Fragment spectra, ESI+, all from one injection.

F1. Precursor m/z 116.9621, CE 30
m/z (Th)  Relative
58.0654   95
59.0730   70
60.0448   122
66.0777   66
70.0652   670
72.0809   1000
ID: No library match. No formula scored well. Observed at 5.7 min.

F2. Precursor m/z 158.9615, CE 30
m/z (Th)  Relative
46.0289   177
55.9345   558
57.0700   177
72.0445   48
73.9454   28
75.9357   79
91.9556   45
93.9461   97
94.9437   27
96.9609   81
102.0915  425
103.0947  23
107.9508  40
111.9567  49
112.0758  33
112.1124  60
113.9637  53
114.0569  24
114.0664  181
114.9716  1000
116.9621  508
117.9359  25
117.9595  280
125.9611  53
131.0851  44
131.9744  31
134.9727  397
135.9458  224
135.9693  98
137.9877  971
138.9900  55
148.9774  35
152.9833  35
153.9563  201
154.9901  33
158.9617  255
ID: Reads as inorganic or metal-containing ion. Observed at 5.7 min.

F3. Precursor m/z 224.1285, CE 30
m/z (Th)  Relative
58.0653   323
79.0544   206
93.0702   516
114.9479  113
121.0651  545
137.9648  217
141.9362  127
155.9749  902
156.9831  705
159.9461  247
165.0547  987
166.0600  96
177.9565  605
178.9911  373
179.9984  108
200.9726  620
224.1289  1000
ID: Best ion formula, uncertain: C12H18NO3+. Much of the strong signal is not assigned to this ion. The spectrum may be mixed. Observed at 5.7 min.

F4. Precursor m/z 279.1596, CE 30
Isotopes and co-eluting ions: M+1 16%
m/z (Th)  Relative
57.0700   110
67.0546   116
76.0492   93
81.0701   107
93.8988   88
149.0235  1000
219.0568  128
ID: Likely Dibutyl phthalate, CCCCOC(=O)c1ccccc1C(=O)OCCCC or a close isomer (C16H22O4, [M+H]+). Observed at 5.7 min.
Fragment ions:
  149.0235: C8H5O3+ loss of C8H18O
  81.0701: C6H9+ loss of C10H14O4
  67.0546: C5H7+
  57.0700: C4H9+
Structure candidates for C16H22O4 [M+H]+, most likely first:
  Dibutyl phthalate, CCCCOC(=O)c1ccccc1C(=O)OCCCC 79%
  Diisobutyl phthalate, CC(C)COC(=O)c1ccccc1C(=O)OCC(C)C 6%
  other 15%

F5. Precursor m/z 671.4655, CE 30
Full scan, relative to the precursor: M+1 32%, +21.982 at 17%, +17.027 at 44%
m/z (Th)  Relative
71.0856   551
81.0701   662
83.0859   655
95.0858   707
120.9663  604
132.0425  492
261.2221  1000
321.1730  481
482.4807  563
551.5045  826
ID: Ion C37H68O8P+, likely [M+H]+ of C37H67O8P; structure open. Likely class: Glycerophospholipids. A better scan would help confirm this. Observed at 5.7 min.
Fragment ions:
  551.5045: C35H67O4+ loss of C2HO4P
  261.2221: C18H29O+
  95.0858: C7H11+
  83.0859: C6H11+
  81.0701: C6H9+
  71.0856: C5H11+

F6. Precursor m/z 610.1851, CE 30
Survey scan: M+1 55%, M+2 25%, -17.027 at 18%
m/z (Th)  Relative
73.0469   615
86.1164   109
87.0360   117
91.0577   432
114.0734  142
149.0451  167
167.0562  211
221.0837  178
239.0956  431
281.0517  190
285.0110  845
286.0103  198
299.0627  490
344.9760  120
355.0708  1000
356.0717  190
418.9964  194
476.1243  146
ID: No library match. No formula scored well. Observed at 5.7 min.

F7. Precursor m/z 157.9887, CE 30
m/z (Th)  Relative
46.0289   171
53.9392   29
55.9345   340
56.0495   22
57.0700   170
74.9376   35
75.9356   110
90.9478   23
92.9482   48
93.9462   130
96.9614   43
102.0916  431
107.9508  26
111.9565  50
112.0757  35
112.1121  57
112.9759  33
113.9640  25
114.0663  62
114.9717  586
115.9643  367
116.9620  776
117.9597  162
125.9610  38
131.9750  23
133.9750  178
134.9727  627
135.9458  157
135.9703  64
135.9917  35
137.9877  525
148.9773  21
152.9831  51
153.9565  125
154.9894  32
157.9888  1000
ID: Reads as inorganic or metal-containing ion. Observed at 5.7 min.

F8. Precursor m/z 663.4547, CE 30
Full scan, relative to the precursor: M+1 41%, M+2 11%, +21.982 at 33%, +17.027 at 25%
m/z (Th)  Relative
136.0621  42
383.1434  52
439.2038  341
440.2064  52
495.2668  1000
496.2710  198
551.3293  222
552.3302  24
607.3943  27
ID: [M+H]+ of C42H63O4P, probably Tris(2,4-di-tert-butylphenyl)phosphate, CC(C)(C)c1ccc(OP(=O)(Oc2ccc(C(C)(C)C)cc2C(C)(C)C)Oc2ccc(C(C)(C)C)cc2C(C)(C)C)c(C(C)(C)C)c1. Likely class: Organic phosphoric acids and derivatives. Observed at 5.7 min.
Fragment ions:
  551.3293: C34H48O4P+ loss of C8H16
  495.2668: C30H40O4P+ loss of C12H24
  439.2038: C26H32O4P+
Structure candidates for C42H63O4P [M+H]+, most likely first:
  Tris(2,4-di-tert-butylphenyl)phosphate, CC(C)(C)c1ccc(OP(=O)(Oc2ccc(C(C)(C)C)cc2C(C)(C)C)Oc2ccc(C(C)(C)C)cc2C(C)(C)C)c(C(C)(C)C)c1 82%
  other 18%

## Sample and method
Sample origin: Chryseobacterium timonianum
Mass spectrometer: Thermo Orbitrap Exploris 120
Strain: isolate G5
Group: psychrophile
Method: positive ion mode
Treatment: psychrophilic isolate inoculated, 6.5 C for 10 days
Material: sterilized milk culture
Run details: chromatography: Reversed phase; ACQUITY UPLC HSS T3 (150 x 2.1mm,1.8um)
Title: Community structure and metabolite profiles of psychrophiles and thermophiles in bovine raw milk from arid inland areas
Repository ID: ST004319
